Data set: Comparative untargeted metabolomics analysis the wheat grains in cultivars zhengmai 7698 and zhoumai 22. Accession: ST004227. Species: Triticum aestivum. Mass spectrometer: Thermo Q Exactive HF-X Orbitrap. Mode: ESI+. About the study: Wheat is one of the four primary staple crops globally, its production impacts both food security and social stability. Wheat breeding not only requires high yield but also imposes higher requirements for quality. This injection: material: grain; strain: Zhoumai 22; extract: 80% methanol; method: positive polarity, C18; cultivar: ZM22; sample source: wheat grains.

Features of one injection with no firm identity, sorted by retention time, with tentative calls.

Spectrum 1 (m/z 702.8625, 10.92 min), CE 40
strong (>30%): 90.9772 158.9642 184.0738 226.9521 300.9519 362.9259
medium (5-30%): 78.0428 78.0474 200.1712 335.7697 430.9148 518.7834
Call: Probably not a sample metabolite as such: salt cluster ion, C10O10F15Na6+. Estimated probability 0.74. The spectrum may be mixed.

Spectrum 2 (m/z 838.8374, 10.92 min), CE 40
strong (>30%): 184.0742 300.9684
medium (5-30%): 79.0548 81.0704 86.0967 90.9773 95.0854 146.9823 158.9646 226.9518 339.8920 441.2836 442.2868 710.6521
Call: Fragments with one fitting formula: 95.0854 C7H11+, 86.0967 C5H12N+, 81.0704 C6H9+, 79.0548 C6H7+. The spectrum may be mixed.

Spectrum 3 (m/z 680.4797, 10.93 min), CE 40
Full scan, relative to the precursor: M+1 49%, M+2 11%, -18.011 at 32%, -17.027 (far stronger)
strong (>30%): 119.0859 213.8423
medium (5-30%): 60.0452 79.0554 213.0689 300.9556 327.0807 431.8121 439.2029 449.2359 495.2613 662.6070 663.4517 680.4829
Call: The ion is C42H67NO4P+. This ion alone may not settle the call. Some main peaks are unassigned, so the spectrum may be mixed.

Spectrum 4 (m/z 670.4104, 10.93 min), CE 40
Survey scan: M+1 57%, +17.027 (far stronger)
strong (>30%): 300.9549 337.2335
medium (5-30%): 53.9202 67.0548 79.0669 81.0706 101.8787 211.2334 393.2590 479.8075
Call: Fragments with one fitting formula: 81.0706 C6H9+, 67.0548 C5H7+.

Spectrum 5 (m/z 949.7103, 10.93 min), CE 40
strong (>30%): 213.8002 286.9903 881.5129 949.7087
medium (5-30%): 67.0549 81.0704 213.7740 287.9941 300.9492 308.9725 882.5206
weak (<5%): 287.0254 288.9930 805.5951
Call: Fragments with one fitting formula: 81.0704 C6H9+, 67.0549 C5H7+. The spectrum may be mixed.

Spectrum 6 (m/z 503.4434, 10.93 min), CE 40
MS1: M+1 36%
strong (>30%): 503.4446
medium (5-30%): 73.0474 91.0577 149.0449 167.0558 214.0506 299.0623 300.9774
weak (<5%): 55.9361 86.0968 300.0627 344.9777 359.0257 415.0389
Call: Reads as siloxane background ion. A better scan would help confirm this. Estimated probability 0.93.

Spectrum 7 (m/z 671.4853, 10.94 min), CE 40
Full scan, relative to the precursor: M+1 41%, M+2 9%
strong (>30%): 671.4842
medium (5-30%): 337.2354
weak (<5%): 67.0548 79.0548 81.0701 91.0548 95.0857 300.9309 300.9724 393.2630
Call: Tentative composition C39H68NaO7+.
Peak formulas, by exact mass: 67.0548 C5H7+; 79.0548 C6H7+; 81.0701 C6H9+; 91.0548 C7H7+; 95.0857 C7H11+; 337.2354 C18H34NaO4+; 393.2630 C21H38NaO5+; 671.4842 C39H68NaO7+ (precursor)

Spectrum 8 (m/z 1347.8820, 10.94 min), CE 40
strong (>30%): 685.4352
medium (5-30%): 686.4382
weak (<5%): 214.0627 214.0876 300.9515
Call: The ion is C84H126NaO8P2+. This ion alone may not settle the call. Some main peaks are unassigned, so the spectrum may be mixed.

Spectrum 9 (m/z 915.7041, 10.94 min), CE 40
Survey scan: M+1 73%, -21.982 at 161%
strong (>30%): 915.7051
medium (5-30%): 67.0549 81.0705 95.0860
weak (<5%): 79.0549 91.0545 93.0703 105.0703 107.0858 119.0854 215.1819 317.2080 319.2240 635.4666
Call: Likely formula C57H96O7 ([M+Na]+, ion C57H96NaO7+). Estimated probability 0.80.
Peak formulas, by exact mass: 67.0549 C5H7+; 79.0549 C6H7+; 81.0705 C6H9+; 91.0545 C7H7+; 93.0703 C7H9+; 95.0860 C7H11+; 105.0703 C8H9+; 107.0858 C8H11+; 119.0854 C9H11+; 915.7051 C57H96NaO7+ (precursor)

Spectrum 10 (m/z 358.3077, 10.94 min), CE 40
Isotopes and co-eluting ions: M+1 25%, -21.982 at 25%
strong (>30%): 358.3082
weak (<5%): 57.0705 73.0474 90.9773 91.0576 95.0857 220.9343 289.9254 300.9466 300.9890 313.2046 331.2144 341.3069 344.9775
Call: The ion is C22H41NNaO+. This ion alone may not settle the call.

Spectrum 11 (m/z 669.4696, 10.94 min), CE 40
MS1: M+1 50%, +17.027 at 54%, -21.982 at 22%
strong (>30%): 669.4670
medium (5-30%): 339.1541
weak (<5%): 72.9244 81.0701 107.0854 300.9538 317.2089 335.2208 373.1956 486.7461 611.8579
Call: Fragments with one fitting formula: 107.0854 C8H11+, 81.0701 C6H9+.

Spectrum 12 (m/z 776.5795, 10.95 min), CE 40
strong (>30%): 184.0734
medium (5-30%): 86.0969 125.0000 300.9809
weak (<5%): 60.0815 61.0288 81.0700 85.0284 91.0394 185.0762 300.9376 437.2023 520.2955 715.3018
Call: Likely formula C42H82NO9P ([M+H]+, ion C42H83NO9P+). Estimated probability 0.84. The spectrum may be mixed.
Peak formulas, by exact mass: 60.0815 C3H10N+; 86.0969 C5H12N+; 125.0000 C2H6O4P+; 184.0734 C5H15NO4P+

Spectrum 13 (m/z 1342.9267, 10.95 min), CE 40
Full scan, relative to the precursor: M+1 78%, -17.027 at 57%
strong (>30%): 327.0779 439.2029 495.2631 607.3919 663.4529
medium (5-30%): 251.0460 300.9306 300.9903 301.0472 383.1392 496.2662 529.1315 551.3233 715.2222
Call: The ion is C84H130NO8P2+. This ion alone may not settle the call.

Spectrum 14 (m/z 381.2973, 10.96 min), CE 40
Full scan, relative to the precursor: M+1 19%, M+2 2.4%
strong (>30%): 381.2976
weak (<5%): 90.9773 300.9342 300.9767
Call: The ion is C21H42NaO4+. This ion alone may not settle the call.

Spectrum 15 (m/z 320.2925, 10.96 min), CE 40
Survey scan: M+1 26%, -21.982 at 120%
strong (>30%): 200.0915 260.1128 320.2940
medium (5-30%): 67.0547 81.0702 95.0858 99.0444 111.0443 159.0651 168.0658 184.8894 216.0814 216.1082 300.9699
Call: The ion is C19H39NNaO+. This ion alone may not settle the call.

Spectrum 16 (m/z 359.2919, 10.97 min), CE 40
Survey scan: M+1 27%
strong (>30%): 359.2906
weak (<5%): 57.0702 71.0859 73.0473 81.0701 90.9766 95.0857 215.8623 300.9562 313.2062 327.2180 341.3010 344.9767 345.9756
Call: Fragments with one fitting formula: 95.0857 C7H11+, 81.0701 C6H9+, 71.0859 C5H11+, 57.0702 C4H9+.

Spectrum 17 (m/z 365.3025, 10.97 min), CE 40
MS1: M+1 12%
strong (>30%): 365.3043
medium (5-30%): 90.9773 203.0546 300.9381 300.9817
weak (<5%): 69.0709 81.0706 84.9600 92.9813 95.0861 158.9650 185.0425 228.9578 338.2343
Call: Fragments with one fitting formula: 95.0861 C7H11+, 81.0706 C6H9+.

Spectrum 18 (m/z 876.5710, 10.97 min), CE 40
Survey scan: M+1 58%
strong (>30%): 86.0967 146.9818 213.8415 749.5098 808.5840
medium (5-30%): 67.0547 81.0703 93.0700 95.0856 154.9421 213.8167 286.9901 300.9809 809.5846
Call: Fragments with one fitting formula: 95.0856 C7H11+, 93.0700 C7H9+, 86.0967 C5H12N+, 81.0703 C6H9+, 67.0547 C5H7+.

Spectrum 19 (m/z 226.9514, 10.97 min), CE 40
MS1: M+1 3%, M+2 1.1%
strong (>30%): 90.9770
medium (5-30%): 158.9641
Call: Probably not a sample metabolite as such: salt cluster ion, C3HO4F3Na3+. Estimated probability 0.97.

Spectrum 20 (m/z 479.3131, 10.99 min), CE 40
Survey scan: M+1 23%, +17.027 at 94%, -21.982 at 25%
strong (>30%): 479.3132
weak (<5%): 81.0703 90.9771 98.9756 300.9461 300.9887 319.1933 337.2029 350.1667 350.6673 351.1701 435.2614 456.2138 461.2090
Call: The ion is C24H48O7P+. This ion alone may not settle the call.

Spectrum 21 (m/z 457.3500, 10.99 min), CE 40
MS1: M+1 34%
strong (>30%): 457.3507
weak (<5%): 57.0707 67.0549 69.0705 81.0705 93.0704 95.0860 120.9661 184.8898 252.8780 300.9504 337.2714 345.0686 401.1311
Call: Fragments with one fitting formula: 95.0860 C7H11+, 93.0704 C7H9+, 81.0705 C6H9+, 69.0705 C5H9+, 67.0549 C5H7+.

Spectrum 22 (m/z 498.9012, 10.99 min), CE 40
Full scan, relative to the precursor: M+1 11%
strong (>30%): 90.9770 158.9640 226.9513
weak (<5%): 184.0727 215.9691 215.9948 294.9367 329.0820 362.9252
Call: Probably not a sample metabolite as such: salt cluster ion, C7H3O10F6Na6+. Estimated probability 0.96.

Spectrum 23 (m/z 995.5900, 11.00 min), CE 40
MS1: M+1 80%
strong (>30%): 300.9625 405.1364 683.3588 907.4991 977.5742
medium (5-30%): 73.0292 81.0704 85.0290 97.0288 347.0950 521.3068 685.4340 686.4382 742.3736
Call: Fragments with one fitting formula: 97.0288 C5H5O2+, 85.0290 C4H5O2+, 81.0704 C6H9+, 73.0292 C3H5O2+.

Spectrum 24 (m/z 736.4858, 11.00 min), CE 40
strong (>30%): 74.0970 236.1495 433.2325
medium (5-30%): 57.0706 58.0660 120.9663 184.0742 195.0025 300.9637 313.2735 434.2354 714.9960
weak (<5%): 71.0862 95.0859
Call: Fragments with one fitting formula: 74.0970 C4H12N+, 57.0706 C4H9+. The spectrum may be mixed.

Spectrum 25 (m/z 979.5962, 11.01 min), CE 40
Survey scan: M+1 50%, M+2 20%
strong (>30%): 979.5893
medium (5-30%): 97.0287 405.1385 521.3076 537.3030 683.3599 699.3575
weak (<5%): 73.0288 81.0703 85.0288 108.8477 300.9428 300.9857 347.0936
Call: Fragments with one fitting formula: 97.0287 C5H5O2+, 85.0288 C4H5O2+, 81.0703 C6H9+, 73.0288 C3H5O2+.

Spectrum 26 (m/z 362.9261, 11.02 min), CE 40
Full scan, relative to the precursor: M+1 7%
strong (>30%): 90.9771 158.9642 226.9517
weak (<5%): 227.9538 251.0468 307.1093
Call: Reads as inorganic or metal-containing ion. Estimated probability 0.80.

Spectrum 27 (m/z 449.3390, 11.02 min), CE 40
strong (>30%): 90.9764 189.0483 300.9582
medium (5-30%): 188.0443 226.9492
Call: The ion is C29H46NaO2+. This ion alone may not settle the call. The spectrum may be mixed.

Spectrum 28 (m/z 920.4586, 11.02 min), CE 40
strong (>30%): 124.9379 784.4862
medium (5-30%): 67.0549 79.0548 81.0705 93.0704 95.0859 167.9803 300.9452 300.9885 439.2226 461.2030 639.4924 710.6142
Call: Fragments with one fitting formula: 95.0859 C7H11+, 93.0704 C7H9+, 81.0705 C6H9+, 79.0548 C6H7+, 67.0549 C5H7+. The spectrum may be mixed.

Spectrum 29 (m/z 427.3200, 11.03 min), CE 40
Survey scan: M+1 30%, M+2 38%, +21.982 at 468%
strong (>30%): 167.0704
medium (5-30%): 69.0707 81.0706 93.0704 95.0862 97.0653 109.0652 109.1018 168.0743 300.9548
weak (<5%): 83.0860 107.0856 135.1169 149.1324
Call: [M+H]+ of C28H42O3; a weak lead is CC(C)=CCCC(C)=CCCC(C)=CCCC1(C)CCc2c(C)c(C)c(O)c(O)c2O1 or something close to it. Estimated probability 0.51.
Peak formulas, by exact mass: 69.0707 C5H9+; 81.0706 C6H9+; 93.0704 C7H9+; 95.0862 C7H11+; 97.0653 C6H9O+; 107.0856 C8H11+; 109.0652 C7H9O+; 109.1018 C8H13+; 135.1169 C10H15+; 149.1324 C11H17+; 167.0704 C9H11O3+
